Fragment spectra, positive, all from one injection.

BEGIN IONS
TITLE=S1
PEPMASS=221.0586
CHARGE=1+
90.9772 10
107.0606 1
108.0685 4 C6H8N2+•
159.0789 1
169.0632 1
170.0710 1
184.0742 1
185.0822 14 C10H9N4+ (HCl lost)
186.0900 38 C10H10N4+•
221.0588 100 C10H10ClN4+ precursor
END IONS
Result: Ion C10H10ClN4+, likely [M+H]+ of C10H9ClN4; structure open. RT 3.8 min.
Structure candidates for C10H9ClN4 [M+H]+, most likely first: 4-N-(6-chloropyridazin-3-yl)benzene-1,4-diamine, Nc1ccc(Nc2ccc(Cl)nn2)cc1, p=7%; Nc1ccc(Nc2nccc(Cl)n2)cc1 (in silico), p=6%; 4-N-(5-chloropyrimidin-2-yl)benzene-1,4-diamine, Nc1ccc(Nc2ncc(Cl)cn2)cc1, p=6%; none of these, p=81%

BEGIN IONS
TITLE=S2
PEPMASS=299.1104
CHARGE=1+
95.0862 1
109.0259 1
127.0366 3 C4H8NaO3+ (C8H12O4 lost)
136.0392 1
195.0628 19 C8H12NaO4+ (C4H8O3 lost)
213.0732 33 C8H14NaO5+ (C4H6O2 lost)
234.9261 1
299.1100 100 C12H20NaO7+ precursor
END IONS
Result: [M+Na]+ of C12H20O7, probably 3R-[3R-(3R-Hydroxybutyryloxy)-butyryloxy)buteric acid, CC(O)CC(=O)OC(C)CC(=O)OC(C)CC(=O)O. RT 3.5 min.
Structure candidates for C12H20O7 [M+Na]+, most likely first: 3R-[3R-(3R-Hydroxybutyryloxy)-butyryloxy)buteric acid, CC(O)CC(=O)OC(C)CC(=O)OC(C)CC(=O)O, p=71%; none of these, p=29%

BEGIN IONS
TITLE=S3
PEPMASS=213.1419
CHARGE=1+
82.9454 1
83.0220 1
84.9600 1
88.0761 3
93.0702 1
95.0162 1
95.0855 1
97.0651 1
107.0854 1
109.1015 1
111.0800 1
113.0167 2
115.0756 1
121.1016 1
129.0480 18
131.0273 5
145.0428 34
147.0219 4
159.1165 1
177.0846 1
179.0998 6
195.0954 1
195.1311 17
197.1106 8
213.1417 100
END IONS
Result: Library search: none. Formula: undetermined. Neutral losses: H2O to 195.1311. RT 3.9 min.

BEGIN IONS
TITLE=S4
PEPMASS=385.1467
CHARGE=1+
109.0261 1
127.0369 2 C4H8NaO3+
195.0629 23 C8H12NaO4+ (C8H14O5 lost)
213.0734 31 C8H14NaO5+ (C8H12O4 lost)
281.0995 29 C12H18NaO6+ (C4H8O3 lost)
299.1100 27 C12H20NaO7+ (C4H6O2 lost)
385.1469 100 C16H26NaO9+ precursor
END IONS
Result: [M+Na]+ of C16H26O9, probably CC(O)CC(=O)OC(C)CC(=O)OC(C)CC(=O)OC(C)CC(=O)O. RT 4.3 min.
Structure candidates for C16H26O9 [M+Na]+, most likely first: CC(O)CC(=O)OC(C)CC(=O)OC(C)CC(=O)OC(C)CC(=O)O, p=78%; none of these, p=22%

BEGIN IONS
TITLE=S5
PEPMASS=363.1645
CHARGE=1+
87.0446 100 C4H7O2+
90.9772 46
105.0552 17 C4H9O3+
116.9630 2
118.8843 2
149.0235 17 C8H5O3+
155.0703 48 C8H11O3+
158.9641 27
173.0809 22 C8H13O4+ (C8H14O5 lost)
180.2292 2
181.1935 2
191.0918 16 C8H15O5+ (C8H12O4 lost)
200.8442 2
226.9513 6
241.1068 3
259.1176 6 C12H19O6+ (C4H8O3 lost)
END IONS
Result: [M+H]+ of C16H26O9; best candidate, uncertain: CC(O)CC(=O)OC(C)CC(=O)OC(C)CC(=O)OC(C)CC(=O)O. RT 4.3 min.
Structure candidates for C16H26O9 [M+H]+, most likely first: CC(O)CC(=O)OC(C)CC(=O)OC(C)CC(=O)OC(C)CC(=O)O, p=61%; none of these, p=39%

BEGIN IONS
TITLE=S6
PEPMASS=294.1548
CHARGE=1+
87.0446 100 C4H7O2+
105.0550 37 C4H9O3+ (C8H15NO4 lost)
131.0704 1
155.0702 33 C8H11O3+ (C4H13NO4 lost)
173.0808 32 C8H13O4+ (C4H11NO3 lost)
191.0913 23 C8H15O5+ (C4H9NO2 lost)
241.1072 1
259.1173 6 C12H19O6+ (H2O + NH3 lost)
277.1276 3
END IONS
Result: [M+NH4]+ of C12H20O7; best candidate, uncertain: 3R-[3R-(3R-Hydroxybutyryloxy)-butyryloxy)buteric acid, CC(O)CC(=O)OC(C)CC(=O)OC(C)CC(=O)O. RT 3.5 min.
Structure candidates for C12H20O7 [M+NH4]+, most likely first: 3R-[3R-(3R-Hydroxybutyryloxy)-butyryloxy)buteric acid, CC(O)CC(=O)OC(C)CC(=O)OC(C)CC(=O)O, p=70%; none of these, p=30%

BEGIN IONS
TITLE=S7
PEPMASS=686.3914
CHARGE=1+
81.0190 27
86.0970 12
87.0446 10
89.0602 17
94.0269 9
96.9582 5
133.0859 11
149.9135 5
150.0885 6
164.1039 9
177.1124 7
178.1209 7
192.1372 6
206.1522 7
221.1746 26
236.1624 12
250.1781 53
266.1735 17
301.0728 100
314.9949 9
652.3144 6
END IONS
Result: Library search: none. Candidate ion formulas, none certain: C38H56NO10+ (87% of fragment height). Low-mass fragments fit 89.0602 C4H9O2+, 87.0446 C4H7O2+, 86.0970 C5H12N+. RT 3.4 min.

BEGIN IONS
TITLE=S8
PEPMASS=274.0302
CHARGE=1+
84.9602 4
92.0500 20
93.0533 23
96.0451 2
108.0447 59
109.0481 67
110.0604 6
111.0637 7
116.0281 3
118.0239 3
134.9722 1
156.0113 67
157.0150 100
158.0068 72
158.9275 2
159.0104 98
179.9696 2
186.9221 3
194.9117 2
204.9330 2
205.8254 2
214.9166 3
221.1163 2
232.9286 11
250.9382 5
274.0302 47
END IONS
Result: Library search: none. Formula: undetermined. Low-mass fragments fit 108.0447 C6H6NO+, 92.0500 C6H6N+. RT 3.5 min.

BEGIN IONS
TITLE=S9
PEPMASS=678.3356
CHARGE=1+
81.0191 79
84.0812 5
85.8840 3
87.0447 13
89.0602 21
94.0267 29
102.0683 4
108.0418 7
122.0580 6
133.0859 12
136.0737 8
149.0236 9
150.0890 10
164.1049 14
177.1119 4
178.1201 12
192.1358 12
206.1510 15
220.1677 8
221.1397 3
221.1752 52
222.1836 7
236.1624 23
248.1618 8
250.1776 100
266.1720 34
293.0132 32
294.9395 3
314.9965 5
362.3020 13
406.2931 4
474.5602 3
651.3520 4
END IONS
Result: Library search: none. Formula: undetermined. Low-mass fragments fit 89.0602 C4H9O2+, 87.0447 C4H7O2+. RT 3.5 min.

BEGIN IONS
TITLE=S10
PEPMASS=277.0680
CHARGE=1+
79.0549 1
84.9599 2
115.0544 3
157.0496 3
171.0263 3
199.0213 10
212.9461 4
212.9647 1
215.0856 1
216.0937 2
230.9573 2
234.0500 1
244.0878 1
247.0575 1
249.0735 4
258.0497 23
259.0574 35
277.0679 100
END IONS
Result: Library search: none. Candidate ion formulas, none certain: C12H14NaO6+ (73% of fragment height); C18H13OS+ (79% of fragment height). Neutral losses: H2O to 259.0574, CO to 249.0735, C6H6 to 199.0213. Low-mass fragments fit 115.0544 C9H7+. RT 4.6 min.

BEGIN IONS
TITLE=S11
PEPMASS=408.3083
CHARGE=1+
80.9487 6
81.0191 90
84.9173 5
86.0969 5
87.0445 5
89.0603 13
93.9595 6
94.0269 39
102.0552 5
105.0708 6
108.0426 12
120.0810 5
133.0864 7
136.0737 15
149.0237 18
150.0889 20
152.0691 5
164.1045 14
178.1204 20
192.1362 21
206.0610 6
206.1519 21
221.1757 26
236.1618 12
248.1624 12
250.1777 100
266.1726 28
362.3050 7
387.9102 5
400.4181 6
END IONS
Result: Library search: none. Formula: undetermined. Low-mass fragments fit 133.0864 C6H13O3+, 120.0810 C8H10N+, 105.0708 C8H9+, 102.0552 C4H8NO2+, 89.0603 C4H9O2+, 86.0969 C5H12N+. RT 3.1 min.

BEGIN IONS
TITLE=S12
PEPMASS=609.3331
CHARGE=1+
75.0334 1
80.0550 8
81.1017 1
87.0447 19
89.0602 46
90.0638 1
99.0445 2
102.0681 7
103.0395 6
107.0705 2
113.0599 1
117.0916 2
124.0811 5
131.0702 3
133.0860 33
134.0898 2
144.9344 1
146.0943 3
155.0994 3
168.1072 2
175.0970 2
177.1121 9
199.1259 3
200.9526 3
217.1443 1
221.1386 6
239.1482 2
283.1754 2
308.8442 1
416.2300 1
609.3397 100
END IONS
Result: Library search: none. Formula: undetermined. Low-mass fragments fit 103.0395 C4H7O3+, 89.0602 C4H9O2+, 87.0447 C4H7O2+. RT 4.4 min.

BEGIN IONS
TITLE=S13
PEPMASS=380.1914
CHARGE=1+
87.0446 100 C4H7O2+
105.0550 23 C4H9O3+
131.0706 1
155.0703 79 C8H11O3+
173.0809 44 C8H13O4+
191.0914 32 C8H15O5+ (C8H15NO4 lost)
241.1069 6
259.1175 34 C12H19O6+ (C4H11NO3 lost)
277.1279 14 C12H21O7+ (C4H9NO2 lost)
345.1549 3
363.1638 1
END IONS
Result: [M+NH4]+ of C16H26O9, probably CC(O)CC(=O)OC(C)CC(=O)OC(C)CC(=O)OC(C)CC(=O)O. RT 4.3 min.
Structure candidates for C16H26O9 [M+NH4]+, most likely first: CC(O)CC(=O)OC(C)CC(=O)OC(C)CC(=O)OC(C)CC(=O)O, p=71%; none of these, p=29%

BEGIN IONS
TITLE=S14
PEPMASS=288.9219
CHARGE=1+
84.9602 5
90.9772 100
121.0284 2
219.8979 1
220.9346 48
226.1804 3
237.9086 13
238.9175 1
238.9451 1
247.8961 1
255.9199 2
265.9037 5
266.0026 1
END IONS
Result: Reads as inorganic or metal-containing ion. RT 2.3 min.

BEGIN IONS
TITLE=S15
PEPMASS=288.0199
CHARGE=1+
92.0499 13 C6H6N+ (C4H5ClN2O3S lost)
93.0532 13
108.0447 37 C6H6NO+ (C4H5ClN2O2S lost)
109.0480 37
110.0602 5 C6H8NO+ (C4H3ClN2O2S lost)
111.0638 4
132.0137 5
133.0178 2
156.0113 81 C6H6NO2S+ (C4H5ClN2O lost)
157.0148 100
158.0066 11
159.0103 12 C4H5N3O2S+•
288.0202 39 C10H11ClN3O3S+ precursor
END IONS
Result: The ion is C10H11ClN3O3S+. RT 3.8 min.

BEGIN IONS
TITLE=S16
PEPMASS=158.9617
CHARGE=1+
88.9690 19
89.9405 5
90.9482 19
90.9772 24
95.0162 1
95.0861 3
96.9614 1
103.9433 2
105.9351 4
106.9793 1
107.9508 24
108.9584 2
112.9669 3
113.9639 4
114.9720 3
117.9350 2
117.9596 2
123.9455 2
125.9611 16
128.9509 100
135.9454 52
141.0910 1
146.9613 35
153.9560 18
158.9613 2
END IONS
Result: Reads as inorganic or metal-containing ion. RT 2.5 min.

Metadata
Instrument: Q Exactive
Sample: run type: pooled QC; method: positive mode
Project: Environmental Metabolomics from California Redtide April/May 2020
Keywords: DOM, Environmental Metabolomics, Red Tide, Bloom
